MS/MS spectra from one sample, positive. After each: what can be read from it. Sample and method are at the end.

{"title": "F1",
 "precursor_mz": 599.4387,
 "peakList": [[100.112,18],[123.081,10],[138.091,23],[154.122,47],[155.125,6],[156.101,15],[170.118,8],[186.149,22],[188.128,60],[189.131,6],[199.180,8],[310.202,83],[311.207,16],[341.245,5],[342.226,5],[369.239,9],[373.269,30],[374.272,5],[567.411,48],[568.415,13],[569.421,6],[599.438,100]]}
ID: Neutral losses: CH4O to 567.411. Main product ions: 567.411 C30H55N4O6+, 310.202 C17H28NO4+, 188.128 C9H18NO3+. [M+H]+ of C31H58N4O7; probably CCC(C)C(C(CC(=O)N1CCCC1C(OC)C(C)C(=O)O)OC)N(C)C(=O)C(NC(=O)C(C(C)C)N(C)C)C(C)C or a near isomer. Likely class: Peptidomimetics. (p = 0.71). Retention time: 2.9 min.
Ranked candidates for C31H58N4O7 [M+H]+: CCC(C)C(C(CC(=O)N1CCCC1C(OC)C(C)C(=O)O)OC)N(C)C(=O)C(NC(=O)C(C(C)C)N(C)C)C(C)C: 71%; CCC(C)C(C(CC(=O)N1CCCC1C(C)(COC)C(=O)O)OC)N(C)C(=O)C(NC(=O)C(C(C)C)N(C)C)C(C)C: 7%; not listed: 22%

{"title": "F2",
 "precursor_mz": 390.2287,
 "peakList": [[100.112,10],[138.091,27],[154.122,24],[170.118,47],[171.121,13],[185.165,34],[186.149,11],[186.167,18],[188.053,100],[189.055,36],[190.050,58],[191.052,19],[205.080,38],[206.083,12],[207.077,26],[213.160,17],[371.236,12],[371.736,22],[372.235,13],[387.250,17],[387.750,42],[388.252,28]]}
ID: Fragment formulas: 190.050 C10H8NO3+, 170.118 C9H16NO2+, 138.091 C8H12NO+. Best ion formula, uncertain: C22H32NO5+. Some main peaks are unassigned, so the spectrum may be mixed. Retention time: 3.0 min.

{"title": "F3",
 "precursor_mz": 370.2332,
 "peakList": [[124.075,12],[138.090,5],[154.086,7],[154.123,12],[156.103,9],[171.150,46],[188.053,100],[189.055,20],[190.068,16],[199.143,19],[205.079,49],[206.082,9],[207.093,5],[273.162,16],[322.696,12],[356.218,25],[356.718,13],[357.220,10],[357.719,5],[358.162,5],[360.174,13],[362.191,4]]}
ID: By mass alone: 171.150 C9H19N2O+, 156.103 C8H14NO2+, 154.123 C9H16NO+. Retention time: 3.0 min.

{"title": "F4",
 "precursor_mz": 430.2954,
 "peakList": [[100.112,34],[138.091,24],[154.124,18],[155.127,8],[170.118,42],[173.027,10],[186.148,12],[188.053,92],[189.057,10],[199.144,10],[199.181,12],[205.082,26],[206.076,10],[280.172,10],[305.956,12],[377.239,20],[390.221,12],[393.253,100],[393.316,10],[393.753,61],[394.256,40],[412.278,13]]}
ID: Best ion formula, uncertain: C26H40NO4+. This scan alone may not settle the call. Some main peaks are unassigned, so the spectrum may be mixed. Retention time: 3.0 min.

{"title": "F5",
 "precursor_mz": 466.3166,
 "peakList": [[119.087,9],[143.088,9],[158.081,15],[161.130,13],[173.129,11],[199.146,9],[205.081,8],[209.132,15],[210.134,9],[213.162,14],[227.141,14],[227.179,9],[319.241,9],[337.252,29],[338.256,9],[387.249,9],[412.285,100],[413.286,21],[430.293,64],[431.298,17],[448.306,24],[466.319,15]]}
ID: Neutral losses: H2O to 448.306, 2 H2O to 430.293, 3 H2O to 412.285. Main product ions: 448.306 C26H42NO5+, 430.293 C26H40NO4+, 412.285 C26H38NO3+, 337.252 C24H33O+. [M+H]+ of C26H43NO6, probably glycocholic acid, CC(CCC(=O)NCC(=O)O)C1CCC2C3C(O)CC4CC(O)CCC4(C)C3CC(O)C12C. Likely class: Steroids and steroid derivatives. (p = 0.88). Retention time: 3.1 min.
Ranked candidates for C26H43NO6 [M+H]+: glycocholic acid, CC(CCC(=O)NCC(=O)O)C1CCC2C3C(O)CC4CC(O)CCC4(C)C3CC(O)C12C: 88%; not listed: 12%

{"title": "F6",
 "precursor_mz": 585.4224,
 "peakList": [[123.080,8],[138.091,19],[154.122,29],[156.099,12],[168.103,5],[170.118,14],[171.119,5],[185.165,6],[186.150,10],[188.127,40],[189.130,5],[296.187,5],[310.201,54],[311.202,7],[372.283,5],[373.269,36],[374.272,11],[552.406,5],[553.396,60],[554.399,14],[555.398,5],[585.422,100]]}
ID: Neutral losses: CH4O to 553.396. Tentatively CCC(C)C(C(CC(=O)N1CCCC1C(OC)C(C)C(=O)O)OC)N(C)C(=O)C(NC(=O)C(NC)C(C)C)C(C)C or a related isomer (C30H56N4O7, [M+H]+). Likely class: Peptidomimetics. (p = 0.52). Retention time: 2.8 min.
Ranked candidates for C30H56N4O7 [M+H]+: CCC(C)C(C(CC(=O)N1CCCC1C(OC)C(C)C(=O)O)OC)N(C)C(=O)C(NC(=O)C(NC)C(C)C)C(C)C: 41%; CCC(C)C(C(CC(=O)N1CCCC1C(OC)C(C)C(=O)O)OC)N(C)C(=O)C(NC(=O)C(C)(C)N(C)C)C(C)C: 5%; not listed: 54%

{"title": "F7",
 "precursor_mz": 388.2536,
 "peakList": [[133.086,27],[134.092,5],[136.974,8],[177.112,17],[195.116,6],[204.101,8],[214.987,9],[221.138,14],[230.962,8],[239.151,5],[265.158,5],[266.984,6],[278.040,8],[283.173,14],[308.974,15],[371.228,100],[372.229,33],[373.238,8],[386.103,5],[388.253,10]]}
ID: Neutral losses: NH3 to 371.228. Best ion formula, uncertain: C16H38NO9+. Another ion of the same compound would help confirm this. (p = 0.80). Retention time: 2.6 min.

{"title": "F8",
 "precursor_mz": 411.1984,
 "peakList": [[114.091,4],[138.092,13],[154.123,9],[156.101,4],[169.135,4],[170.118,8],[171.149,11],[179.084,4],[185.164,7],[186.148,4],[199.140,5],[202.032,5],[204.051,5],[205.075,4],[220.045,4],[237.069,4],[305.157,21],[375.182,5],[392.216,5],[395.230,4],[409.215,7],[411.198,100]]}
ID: By mass alone: 170.118 C9H16NO2+. Retention time: 2.8 min.

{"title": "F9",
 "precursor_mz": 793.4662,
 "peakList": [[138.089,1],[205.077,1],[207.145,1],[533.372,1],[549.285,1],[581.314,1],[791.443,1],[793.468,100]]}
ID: Tentatively CCC(C)C(C(CC(=O)N1CCCC1C(OC)C(C)C(=O)NC(Cc1ccccc1)c1nccs1)OC)N(C)C(=O)C(NC(=O)C(NC)C(C)C)C(C)C or a related isomer (C41H66N6O6S, [M+Na]+). (p = 0.65). Retention time: 3.0 min.
Ranked candidates for C41H66N6O6S [M+Na]+: CCC(C)C(C(CC(=O)N1CCCC1C(OC)C(C)C(=O)NC(Cc1ccccc1)c1nccs1)OC)N(C)C(=O)C(NC(=O)C(NC)C(C)C)C(C)C: 65%; not listed: 35%

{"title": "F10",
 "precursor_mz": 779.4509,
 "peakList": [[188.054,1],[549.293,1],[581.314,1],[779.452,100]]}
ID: Best ion formula, uncertain: C40H64N6NaO6S+. Likely class: Peptidomimetics. (p = 0.56). Retention time: 3.0 min.
Ranked candidates for C40H64N6O6S [M+Na]+: CCC(C)C(C(CC(=O)N1CCCC1C(OC)C(C)C(=O)NC(Cc1ccccc1)c1nccs1)OC)N(C)C(=O)C(NC(=O)C(C)(C)NC)C(C)C: 30%; CCC(C)C(C(CC(=O)N1CCCC1C(OC)C(C)C(=O)NC(Cc1ccccc1)c1nccs1)OC)N(C)C(=O)C(NC(=O)C(C)(C)CN)C(C)C: 6%; CCC(C)C(C(CC(=O)N1CCCC1C(OC)C(C)C(=O)NC(Cc1ccccc1)c1nccs1)OC)N(C)C(=O)C(NC(=O)C(N)C(C)C)C(C)C: 3%; not listed: 61%

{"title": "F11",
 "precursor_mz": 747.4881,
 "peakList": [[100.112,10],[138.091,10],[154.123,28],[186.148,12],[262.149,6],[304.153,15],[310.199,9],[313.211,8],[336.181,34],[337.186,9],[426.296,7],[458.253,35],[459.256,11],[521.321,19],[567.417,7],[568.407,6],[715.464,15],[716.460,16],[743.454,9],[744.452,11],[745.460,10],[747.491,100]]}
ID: Neutral losses: CH4O to 715.464. Tentatively Symplostatin 3, CCC(C)C(C(CC(=O)N1CCCC1C(OC)C(C)C(=O)OC(Cc1ccccc1)C(=O)O)OC)N(C)C(=O)C(NC(=O)C(C(C)C)N(C)C)C(C)C or a related isomer (C40H66N4O9, [M+H]+). Likely class: Peptidomimetics. (p = 0.59). Retention time: 3.1 min.
Ranked candidates for C40H66N4O9 [M+H]+: Symplostatin 3, CCC(C)C(C(CC(=O)N1CCCC1C(OC)C(C)C(=O)OC(Cc1ccccc1)C(=O)O)OC)N(C)C(=O)C(NC(=O)C(C(C)C)N(C)C)C(C)C: 59%; not listed: 41%

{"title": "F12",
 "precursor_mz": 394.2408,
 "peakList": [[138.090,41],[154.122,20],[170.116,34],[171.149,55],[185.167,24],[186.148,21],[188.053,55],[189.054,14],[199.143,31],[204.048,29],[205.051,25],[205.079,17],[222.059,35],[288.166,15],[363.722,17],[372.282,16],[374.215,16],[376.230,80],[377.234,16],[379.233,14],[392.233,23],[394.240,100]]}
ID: Neutral losses: H2O to 376.230. Best ion formula, uncertain: C22H36NO3S+. This scan alone may not settle the call. Retention time: 2.9 min.

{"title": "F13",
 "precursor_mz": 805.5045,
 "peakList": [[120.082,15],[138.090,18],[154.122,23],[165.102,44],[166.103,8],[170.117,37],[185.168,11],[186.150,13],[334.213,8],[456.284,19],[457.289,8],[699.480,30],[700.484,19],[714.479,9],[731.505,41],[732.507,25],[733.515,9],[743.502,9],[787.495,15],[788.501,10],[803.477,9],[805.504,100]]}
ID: Neutral losses: H2O to 787.495, C2H2O3 to 731.505. Retention time: 2.8 min.

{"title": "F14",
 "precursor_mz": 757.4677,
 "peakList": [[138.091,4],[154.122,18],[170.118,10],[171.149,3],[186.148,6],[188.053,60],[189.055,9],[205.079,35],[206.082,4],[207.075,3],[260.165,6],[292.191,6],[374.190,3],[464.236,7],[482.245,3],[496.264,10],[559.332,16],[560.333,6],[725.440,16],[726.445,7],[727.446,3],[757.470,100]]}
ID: Neutral losses: CH4O to 725.440. Assigned ions: 205.079 C11H13N2S+, 188.053 C11H10NS+, 154.122 C9H16NO+. Tentatively CCC(C)C(C(CC(=O)N1CCCC1C(OC)C(C)C(=O)NC(Cc1ccccc1)c1nccs1)OC)N(C)C(=O)C(NC(=O)C(N)C(C)C)C(C)C or a related isomer (C40H64N6O6S, [M+H]+). (p = 0.51). Retention time: 2.9 min.
Ranked candidates for C40H64N6O6S [M+H]+: CCC(C)C(C(CC(=O)N1CCCC1C(OC)C(C)C(=O)NC(Cc1ccccc1)c1nccs1)OC)N(C)C(=O)C(NC(=O)C(C)(C)NC)C(C)C: 18%; CCC(C)C(C(CC(=O)N1CCCC1C(OC)C(C)C(=O)NC(Cc1ccccc1)c1nccs1)OC)N(C)C(=O)C(NC(=O)C(C)(C)CN)C(C)C: 7%; CCC(C)C(C(CC(=O)N1CCCC1C(OC)C(C)C(=O)NC(Cc1ccccc1)c1nccs1)OC)N(C)C(=O)C(NC(=O)C(N)C(C)C)C(C)C: 4%; not listed: 71%

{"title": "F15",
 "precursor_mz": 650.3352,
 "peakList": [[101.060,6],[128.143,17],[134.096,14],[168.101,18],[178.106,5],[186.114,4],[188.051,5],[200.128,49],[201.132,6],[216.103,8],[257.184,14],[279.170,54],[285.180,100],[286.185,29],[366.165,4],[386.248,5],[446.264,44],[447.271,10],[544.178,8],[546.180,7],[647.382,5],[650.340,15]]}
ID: By mass alone: 134.096 C9H12N+, 128.143 C8H18N+, 101.060 C5H9O2+. Retention time: 3.1 min.

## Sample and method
Source: Cyanobacteria
Acquired on: maXis
Data set: Cyanobacteria Plate 32 33 34
